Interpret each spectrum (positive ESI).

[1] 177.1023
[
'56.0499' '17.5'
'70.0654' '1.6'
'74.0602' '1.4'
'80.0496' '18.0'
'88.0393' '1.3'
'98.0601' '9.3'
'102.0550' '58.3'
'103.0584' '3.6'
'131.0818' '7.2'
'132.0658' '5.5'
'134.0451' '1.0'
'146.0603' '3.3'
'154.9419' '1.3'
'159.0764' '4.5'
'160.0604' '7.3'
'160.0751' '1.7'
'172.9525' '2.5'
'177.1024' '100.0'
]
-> The ion is C10H13N2O+. tR 0.4 min.

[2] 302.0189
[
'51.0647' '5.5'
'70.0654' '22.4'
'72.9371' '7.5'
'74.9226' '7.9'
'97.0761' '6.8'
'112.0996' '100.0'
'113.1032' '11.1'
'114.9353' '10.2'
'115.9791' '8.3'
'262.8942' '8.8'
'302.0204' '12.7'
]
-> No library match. No formula scored well. Low-mass fragments fit 97.0761 C5H9N2+, 70.0654 C4H8N+. Possible markers: 70.0654 (proline immonium). tR 1.8 min.

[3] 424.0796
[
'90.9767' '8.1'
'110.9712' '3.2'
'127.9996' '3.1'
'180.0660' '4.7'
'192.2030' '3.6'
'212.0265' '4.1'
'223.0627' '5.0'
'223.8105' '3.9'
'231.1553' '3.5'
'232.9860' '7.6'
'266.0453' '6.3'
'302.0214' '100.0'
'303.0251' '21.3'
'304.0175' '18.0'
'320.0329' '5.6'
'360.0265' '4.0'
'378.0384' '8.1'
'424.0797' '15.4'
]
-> Tentatively CCOC(=O)c1c(COCC(=O)O)nc(CO)c(C(=O)O)c1-c1ccccc1Cl or a related isomer (C19H18ClNO8, [M+H]+). Likely class: Benzene and substituted derivatives. tR 3.6 min.
Chance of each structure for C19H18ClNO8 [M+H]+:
  0.27 CCOC(=O)c1c(COCC(=O)O)nc(CO)c(C(=O)O)c1-c1ccccc1Cl
  0.04 CCOC(=O)c1c(COCC(=O)O)nc(C)c(C(=O)O)c1-c1c(O)cccc1Cl (in silico)
  0.69 other
Peak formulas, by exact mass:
  424.0797 precursor
  378.0384 C17H13ClNO7+ loss of C2H6O
  360.0265 C17H11ClNO6+ loss of C2H8O2
  320.0329 C15H11ClNO5+
  302.0214 C15H9ClNO4+
  212.0265 C13H7ClN+
  180.0660 C9H10NO3+

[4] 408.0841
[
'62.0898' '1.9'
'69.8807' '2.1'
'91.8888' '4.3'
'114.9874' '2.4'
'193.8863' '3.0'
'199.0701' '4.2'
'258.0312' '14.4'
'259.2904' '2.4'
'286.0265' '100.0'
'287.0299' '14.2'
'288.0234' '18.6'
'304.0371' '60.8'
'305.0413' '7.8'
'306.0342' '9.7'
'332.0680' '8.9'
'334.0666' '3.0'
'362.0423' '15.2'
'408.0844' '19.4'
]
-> Tentatively CCOC(=O)c1c(COCC(=O)O)nc(C)c(C(=O)O)c1-c1ccccc1Cl (C19H18ClNO7, [M+H]+). Likely class: Benzene and substituted derivatives. tR 3.6 min.
Chance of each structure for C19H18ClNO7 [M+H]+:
  0.68 CCOC(=O)c1c(COCC(=O)O)nc(C)c(C(=O)O)c1-c1ccccc1Cl
  0.03 CCOC(=O)c1c(C)nc(CO)c(C(=O)OCC(=O)O)c1-c1ccccc1Cl (in silico)
  0.29 other
Peak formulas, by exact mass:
  408.0844 precursor
  362.0423 C17H13ClNO6+ loss of C2H6O
  332.0680 C17H15ClNO4+ loss of C2H4O3
  304.0371 C15H11ClNO4+
  286.0265 C15H9ClNO3+
  258.0312 C14H9ClNO2+

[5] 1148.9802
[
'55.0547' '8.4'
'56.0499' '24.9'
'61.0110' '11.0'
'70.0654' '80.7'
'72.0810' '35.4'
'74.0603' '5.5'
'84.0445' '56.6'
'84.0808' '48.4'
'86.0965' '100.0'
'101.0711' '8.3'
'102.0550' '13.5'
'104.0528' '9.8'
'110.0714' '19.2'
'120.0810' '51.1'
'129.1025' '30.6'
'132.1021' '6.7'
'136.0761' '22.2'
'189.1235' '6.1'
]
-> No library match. No formula scored well. Low-mass fragments fit 136.0761 C8H10NO+, 132.1021 C6H14NO2+, 129.1025 C6H13N2O+, 120.0810 C8H10N+, 110.0714 C5H8N3+, 102.0550 C4H8NO2+, 101.0711 C4H9N2O+, 86.0965 C5H12N+, 84.0808 C5H10N+, 84.0445 C4H6NO+, 74.0603 C3H8NO+, 72.0810 C4H10N+, 70.0654 C4H8N+, 56.0499 C3H6N+, 55.0547 C4H7+. Possible markers: 136.0761 (tyrosine immonium), 120.0810 (phenylalanine immonium), 110.0714 (histidine immonium). tR 3.8 min.

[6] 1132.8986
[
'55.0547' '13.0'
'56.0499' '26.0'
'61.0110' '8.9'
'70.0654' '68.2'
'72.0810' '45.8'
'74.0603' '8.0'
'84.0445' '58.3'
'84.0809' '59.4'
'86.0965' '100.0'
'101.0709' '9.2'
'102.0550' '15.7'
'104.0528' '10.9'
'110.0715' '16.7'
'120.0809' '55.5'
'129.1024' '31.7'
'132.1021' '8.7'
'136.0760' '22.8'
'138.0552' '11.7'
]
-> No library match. No formula scored well. Low-mass fragments fit 138.0552 C7H8NO2+, 136.0760 C8H10NO+, 132.1021 C6H14NO2+, 129.1024 C6H13N2O+, 120.0809 C8H10N+, 110.0715 C5H8N3+, 102.0550 C4H8NO2+, 101.0709 C4H9N2O+, 86.0965 C5H12N+, 84.0809 C5H10N+, 84.0445 C4H6NO+, 74.0603 C3H8NO+, 72.0810 C4H10N+, 70.0654 C4H8N+, 56.0499 C3H6N+, 55.0547 C4H7+. Possible markers: 136.0760 (tyrosine immonium), 120.0809 (phenylalanine immonium), 110.0715 (histidine immonium). tR 3.8 min.

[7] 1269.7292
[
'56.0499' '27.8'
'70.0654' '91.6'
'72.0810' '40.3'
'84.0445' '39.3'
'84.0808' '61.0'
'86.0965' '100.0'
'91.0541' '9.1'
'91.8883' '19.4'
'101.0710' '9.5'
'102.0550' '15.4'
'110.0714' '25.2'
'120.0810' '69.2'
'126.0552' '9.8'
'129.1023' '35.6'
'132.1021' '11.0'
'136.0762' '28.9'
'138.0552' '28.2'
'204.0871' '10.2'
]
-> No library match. No formula scored well. Low-mass fragments fit 138.0552 C7H8NO2+, 136.0762 C8H10NO+, 132.1021 C6H14NO2+, 129.1023 C6H13N2O+, 126.0552 C6H8NO2+, 120.0810 C8H10N+, 110.0714 C5H8N3+, 102.0550 C4H8NO2+, 101.0710 C4H9N2O+, 91.0541 C7H7+, 86.0965 C5H12N+, 84.0808 C5H10N+, 84.0445 C4H6NO+, 72.0810 C4H10N+, 70.0654 C4H8N+, 56.0499 C3H6N+. Possible markers: 136.0762 (tyrosine immonium), 120.0810 (phenylalanine immonium), 110.0714 (histidine immonium). tR 3.9 min.

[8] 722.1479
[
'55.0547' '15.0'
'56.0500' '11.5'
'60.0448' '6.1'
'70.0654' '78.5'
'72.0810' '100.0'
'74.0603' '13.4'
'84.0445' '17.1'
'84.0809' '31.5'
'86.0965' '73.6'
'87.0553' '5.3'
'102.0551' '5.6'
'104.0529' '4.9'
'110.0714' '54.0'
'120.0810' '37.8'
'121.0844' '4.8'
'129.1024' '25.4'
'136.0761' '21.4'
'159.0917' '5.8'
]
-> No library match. Ranked ion formulas (unconfirmed): C21H32N5O23+ 0.17. Low-mass fragments fit 159.0917 C10H11N2+, 136.0761 C8H10NO+, 129.1024 C6H13N2O+, 120.0810 C8H10N+, 110.0714 C5H8N3+, 102.0551 C4H8NO2+, 87.0553 C3H7N2O+, 86.0965 C5H12N+, 84.0809 C5H10N+, 84.0445 C4H6NO+, 74.0603 C3H8NO+, 72.0810 C4H10N+, 70.0654 C4H8N+, 60.0448 C2H6NO+, 56.0500 C3H6N+, 55.0547 C4H7+. Possible markers: 136.0761 (tyrosine immonium), 120.0810 (phenylalanine immonium), 110.0714 (histidine immonium). tR 3.9 min.

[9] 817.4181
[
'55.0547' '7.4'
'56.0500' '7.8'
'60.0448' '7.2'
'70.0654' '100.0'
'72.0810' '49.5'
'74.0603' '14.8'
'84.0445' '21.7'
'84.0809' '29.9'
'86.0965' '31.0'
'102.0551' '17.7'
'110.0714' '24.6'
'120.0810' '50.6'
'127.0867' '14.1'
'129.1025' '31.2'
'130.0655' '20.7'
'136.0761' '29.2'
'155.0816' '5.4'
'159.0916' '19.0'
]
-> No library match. No formula scored well. Low-mass fragments fit 159.0916 C10H11N2+, 155.0816 C7H11N2O2+, 136.0761 C8H10NO+, 130.0655 C9H8N+, 129.1025 C6H13N2O+, 127.0867 C6H11N2O+, 120.0810 C8H10N+, 110.0714 C5H8N3+, 102.0551 C4H8NO2+, 86.0965 C5H12N+, 84.0809 C5H10N+, 84.0445 C4H6NO+, 74.0603 C3H8NO+, 72.0810 C4H10N+, 70.0654 C4H8N+, 60.0448 C2H6NO+, 56.0500 C3H6N+, 55.0547 C4H7+. Possible markers: 159.0916 (tryptophan immonium), 136.0761 (tyrosine immonium), 130.0655 (indole methylene). tR 3.9 min.

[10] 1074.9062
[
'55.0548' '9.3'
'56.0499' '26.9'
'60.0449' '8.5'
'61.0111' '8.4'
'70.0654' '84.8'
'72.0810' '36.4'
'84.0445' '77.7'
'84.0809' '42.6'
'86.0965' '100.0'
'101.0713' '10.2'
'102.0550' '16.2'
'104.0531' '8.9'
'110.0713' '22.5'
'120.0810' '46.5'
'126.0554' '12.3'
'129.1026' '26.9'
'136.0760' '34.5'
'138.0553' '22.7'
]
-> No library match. No formula scored well. Low-mass fragments fit 138.0553 C7H8NO2+, 136.0760 C8H10NO+, 129.1026 C6H13N2O+, 126.0554 C6H8NO2+, 120.0810 C8H10N+, 110.0713 C5H8N3+, 102.0550 C4H8NO2+, 101.0713 C4H9N2O+, 86.0965 C5H12N+, 84.0809 C5H10N+, 84.0445 C4H6NO+, 72.0810 C4H10N+, 70.0654 C4H8N+, 60.0449 C2H6NO+, 56.0499 C3H6N+, 55.0548 C4H7+. Possible markers: 136.0760 (tyrosine immonium), 120.0810 (phenylalanine immonium), 110.0713 (histidine immonium). tR 4.0 min.

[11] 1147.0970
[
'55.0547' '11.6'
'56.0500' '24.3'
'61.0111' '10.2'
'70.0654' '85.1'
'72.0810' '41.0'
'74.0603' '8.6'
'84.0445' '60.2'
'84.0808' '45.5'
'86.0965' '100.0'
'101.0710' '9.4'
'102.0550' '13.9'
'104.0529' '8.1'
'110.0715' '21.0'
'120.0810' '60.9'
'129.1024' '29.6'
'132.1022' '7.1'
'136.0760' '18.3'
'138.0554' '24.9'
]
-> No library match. No formula scored well. Low-mass fragments fit 138.0554 C7H8NO2+, 136.0760 C8H10NO+, 132.1022 C6H14NO2+, 129.1024 C6H13N2O+, 120.0810 C8H10N+, 110.0715 C5H8N3+, 102.0550 C4H8NO2+, 101.0710 C4H9N2O+, 86.0965 C5H12N+, 84.0808 C5H10N+, 84.0445 C4H6NO+, 74.0603 C3H8NO+, 72.0810 C4H10N+, 70.0654 C4H8N+, 56.0500 C3H6N+, 55.0547 C4H7+. Possible markers: 136.0760 (tyrosine immonium), 120.0810 (phenylalanine immonium), 110.0715 (histidine immonium). tR 4.1 min.

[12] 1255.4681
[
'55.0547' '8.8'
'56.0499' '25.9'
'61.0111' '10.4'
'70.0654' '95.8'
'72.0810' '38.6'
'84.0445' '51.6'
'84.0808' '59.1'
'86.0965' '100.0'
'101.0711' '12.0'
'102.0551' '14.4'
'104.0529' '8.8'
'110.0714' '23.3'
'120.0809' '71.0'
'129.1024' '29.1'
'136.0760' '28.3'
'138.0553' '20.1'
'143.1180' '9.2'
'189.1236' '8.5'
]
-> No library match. No formula scored well. Low-mass fragments fit 143.1180 C7H15N2O+, 138.0553 C7H8NO2+, 136.0760 C8H10NO+, 129.1024 C6H13N2O+, 120.0809 C8H10N+, 110.0714 C5H8N3+, 102.0551 C4H8NO2+, 101.0711 C4H9N2O+, 86.0965 C5H12N+, 84.0808 C5H10N+, 84.0445 C4H6NO+, 72.0810 C4H10N+, 70.0654 C4H8N+, 56.0499 C3H6N+, 55.0547 C4H7+. Possible markers: 136.0760 (tyrosine immonium), 120.0809 (phenylalanine immonium), 110.0714 (histidine immonium). tR 4.1 min.

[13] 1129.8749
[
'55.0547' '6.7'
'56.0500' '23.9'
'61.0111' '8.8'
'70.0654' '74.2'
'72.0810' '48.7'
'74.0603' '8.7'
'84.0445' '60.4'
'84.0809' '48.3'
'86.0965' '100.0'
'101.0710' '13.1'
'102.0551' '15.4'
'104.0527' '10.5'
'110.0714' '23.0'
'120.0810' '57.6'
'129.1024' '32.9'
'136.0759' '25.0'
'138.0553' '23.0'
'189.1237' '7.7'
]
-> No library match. No formula scored well. Low-mass fragments fit 138.0553 C7H8NO2+, 136.0759 C8H10NO+, 129.1024 C6H13N2O+, 120.0810 C8H10N+, 110.0714 C5H8N3+, 102.0551 C4H8NO2+, 101.0710 C4H9N2O+, 86.0965 C5H12N+, 84.0809 C5H10N+, 84.0445 C4H6NO+, 74.0603 C3H8NO+, 72.0810 C4H10N+, 70.0654 C4H8N+, 56.0500 C3H6N+, 55.0547 C4H7+. Possible markers: 136.0759 (tyrosine immonium), 120.0810 (phenylalanine immonium), 110.0714 (histidine immonium). tR 4.2 min.

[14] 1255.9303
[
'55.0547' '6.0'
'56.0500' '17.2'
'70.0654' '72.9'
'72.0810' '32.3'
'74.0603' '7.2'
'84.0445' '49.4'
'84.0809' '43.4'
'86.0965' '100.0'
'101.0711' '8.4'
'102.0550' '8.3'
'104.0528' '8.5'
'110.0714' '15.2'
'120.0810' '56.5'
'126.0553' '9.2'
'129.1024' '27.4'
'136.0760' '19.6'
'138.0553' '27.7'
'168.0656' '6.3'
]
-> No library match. No formula scored well. Low-mass fragments fit 168.0656 C8H10NO3+, 138.0553 C7H8NO2+, 136.0760 C8H10NO+, 129.1024 C6H13N2O+, 126.0553 C6H8NO2+, 120.0810 C8H10N+, 110.0714 C5H8N3+, 102.0550 C4H8NO2+, 101.0711 C4H9N2O+, 86.0965 C5H12N+, 84.0809 C5H10N+, 84.0445 C4H6NO+, 74.0603 C3H8NO+, 72.0810 C4H10N+, 70.0654 C4H8N+, 56.0500 C3H6N+, 55.0547 C4H7+. Possible markers: 136.0760 (tyrosine immonium), 120.0810 (phenylalanine immonium), 110.0714 (histidine immonium). tR 4.2 min.

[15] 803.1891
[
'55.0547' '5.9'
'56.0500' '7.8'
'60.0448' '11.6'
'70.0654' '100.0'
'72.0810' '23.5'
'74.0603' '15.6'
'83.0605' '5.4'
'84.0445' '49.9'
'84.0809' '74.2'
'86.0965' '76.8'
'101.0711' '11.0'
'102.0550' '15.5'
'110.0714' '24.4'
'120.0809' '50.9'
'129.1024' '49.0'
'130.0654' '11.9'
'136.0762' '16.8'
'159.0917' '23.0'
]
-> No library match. No formula scored well. Low-mass fragments fit 159.0917 C10H11N2+, 136.0762 C8H10NO+, 130.0654 C9H8N+, 129.1024 C6H13N2O+, 120.0809 C8H10N+, 110.0714 C5H8N3+, 102.0550 C4H8NO2+, 101.0711 C4H9N2O+, 86.0965 C5H12N+, 84.0809 C5H10N+, 84.0445 C4H6NO+, 83.0605 C4H7N2+, 74.0603 C3H8NO+, 72.0810 C4H10N+, 70.0654 C4H8N+, 60.0448 C2H6NO+, 56.0500 C3H6N+, 55.0547 C4H7+. Possible markers: 159.0917 (tryptophan immonium), 136.0762 (tyrosine immonium), 120.0809 (phenylalanine immonium). tR 4.6 min.

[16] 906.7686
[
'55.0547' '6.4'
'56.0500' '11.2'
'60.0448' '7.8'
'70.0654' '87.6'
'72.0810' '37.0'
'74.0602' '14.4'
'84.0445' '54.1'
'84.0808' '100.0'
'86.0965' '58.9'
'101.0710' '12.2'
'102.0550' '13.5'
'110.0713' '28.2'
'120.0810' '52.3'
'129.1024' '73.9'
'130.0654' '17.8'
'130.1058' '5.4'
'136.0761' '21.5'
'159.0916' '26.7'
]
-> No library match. No formula scored well. Low-mass fragments fit 159.0916 C10H11N2+, 136.0761 C8H10NO+, 130.0654 C9H8N+, 129.1024 C6H13N2O+, 120.0810 C8H10N+, 110.0713 C5H8N3+, 102.0550 C4H8NO2+, 101.0710 C4H9N2O+, 86.0965 C5H12N+, 84.0808 C5H10N+, 84.0445 C4H6NO+, 74.0602 C3H8NO+, 72.0810 C4H10N+, 70.0654 C4H8N+, 60.0448 C2H6NO+, 56.0500 C3H6N+, 55.0547 C4H7+. Possible markers: 159.0916 (tryptophan immonium), 136.0761 (tyrosine immonium), 130.0654 (indole methylene). tR 4.7 min.

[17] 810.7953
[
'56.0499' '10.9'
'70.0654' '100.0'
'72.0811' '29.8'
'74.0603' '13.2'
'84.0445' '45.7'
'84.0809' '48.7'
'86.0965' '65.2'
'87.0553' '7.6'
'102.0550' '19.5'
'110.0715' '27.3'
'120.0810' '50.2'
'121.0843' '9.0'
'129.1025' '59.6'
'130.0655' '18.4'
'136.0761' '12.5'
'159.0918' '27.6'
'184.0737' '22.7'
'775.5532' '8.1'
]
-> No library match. No formula scored well. Low-mass fragments fit 159.0918 C10H11N2+, 136.0761 C8H10NO+, 130.0655 C9H8N+, 129.1025 C6H13N2O+, 120.0810 C8H10N+, 110.0715 C5H8N3+, 102.0550 C4H8NO2+, 87.0553 C3H7N2O+, 86.0965 C5H12N+, 84.0809 C5H10N+, 84.0445 C4H6NO+, 74.0603 C3H8NO+, 72.0811 C4H10N+, 70.0654 C4H8N+, 56.0499 C3H6N+. Possible markers: 159.0918 (tryptophan immonium), 130.0655 (indole methylene), 120.0810 (phenylalanine immonium). tR 4.8 min.

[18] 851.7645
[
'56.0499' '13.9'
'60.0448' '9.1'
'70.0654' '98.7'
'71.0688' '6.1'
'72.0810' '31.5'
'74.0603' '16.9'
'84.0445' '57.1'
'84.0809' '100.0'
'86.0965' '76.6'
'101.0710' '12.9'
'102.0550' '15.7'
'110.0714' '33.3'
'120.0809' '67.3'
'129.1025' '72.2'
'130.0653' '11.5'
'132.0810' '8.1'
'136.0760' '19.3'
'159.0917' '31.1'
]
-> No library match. No formula scored well. Low-mass fragments fit 159.0917 C10H11N2+, 136.0760 C8H10NO+, 132.0810 C9H10N+, 130.0653 C9H8N+, 129.1025 C6H13N2O+, 120.0809 C8H10N+, 110.0714 C5H8N3+, 102.0550 C4H8NO2+, 101.0710 C4H9N2O+, 86.0965 C5H12N+, 84.0809 C5H10N+, 84.0445 C4H6NO+, 74.0603 C3H8NO+, 72.0810 C4H10N+, 70.0654 C4H8N+, 60.0448 C2H6NO+, 56.0499 C3H6N+. Possible markers: 159.0917 (tryptophan immonium), 136.0760 (tyrosine immonium), 120.0809 (phenylalanine immonium). tR 4.8 min.

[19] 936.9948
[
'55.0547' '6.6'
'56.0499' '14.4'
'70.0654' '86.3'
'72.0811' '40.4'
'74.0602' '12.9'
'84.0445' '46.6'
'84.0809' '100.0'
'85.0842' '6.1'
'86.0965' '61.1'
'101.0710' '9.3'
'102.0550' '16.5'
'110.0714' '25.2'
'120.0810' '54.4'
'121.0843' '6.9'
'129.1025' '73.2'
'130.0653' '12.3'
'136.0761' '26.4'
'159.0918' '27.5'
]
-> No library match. No formula scored well. Low-mass fragments fit 159.0918 C10H11N2+, 136.0761 C8H10NO+, 130.0653 C9H8N+, 129.1025 C6H13N2O+, 120.0810 C8H10N+, 110.0714 C5H8N3+, 102.0550 C4H8NO2+, 101.0710 C4H9N2O+, 86.0965 C5H12N+, 84.0809 C5H10N+, 84.0445 C4H6NO+, 74.0602 C3H8NO+, 72.0811 C4H10N+, 70.0654 C4H8N+, 56.0499 C3H6N+, 55.0547 C4H7+. Possible markers: 159.0918 (tryptophan immonium), 136.0761 (tyrosine immonium), 120.0810 (phenylalanine immonium). tR 4.9 min.

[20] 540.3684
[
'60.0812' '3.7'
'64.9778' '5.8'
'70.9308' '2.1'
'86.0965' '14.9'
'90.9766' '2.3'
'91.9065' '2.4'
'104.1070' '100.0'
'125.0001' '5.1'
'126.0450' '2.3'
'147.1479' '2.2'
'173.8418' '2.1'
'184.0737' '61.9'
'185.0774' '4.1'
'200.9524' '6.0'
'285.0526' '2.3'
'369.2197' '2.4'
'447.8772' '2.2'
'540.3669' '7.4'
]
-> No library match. No formula scored well. Low-mass fragments fit 104.1070 C5H14NO+, 86.0965 C5H12N+. Possible markers: 104.1070 (choline). tR 5.3 min.

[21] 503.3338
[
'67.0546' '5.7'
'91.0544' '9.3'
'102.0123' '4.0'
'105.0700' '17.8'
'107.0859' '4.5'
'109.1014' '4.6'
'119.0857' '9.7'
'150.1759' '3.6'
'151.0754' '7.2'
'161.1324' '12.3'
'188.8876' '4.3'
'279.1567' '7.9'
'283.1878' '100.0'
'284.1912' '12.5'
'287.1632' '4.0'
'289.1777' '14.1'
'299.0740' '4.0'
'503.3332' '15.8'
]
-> Ion formula probably C25H52KO7+. This ion alone may not settle the call. tR 5.9 min.

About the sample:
Sample origin: Homo sapiens
Acquired on: Q Exactive
Study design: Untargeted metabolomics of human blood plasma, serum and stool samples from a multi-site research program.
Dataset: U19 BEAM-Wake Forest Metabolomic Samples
Tags: Serum, Plasma, Fecal
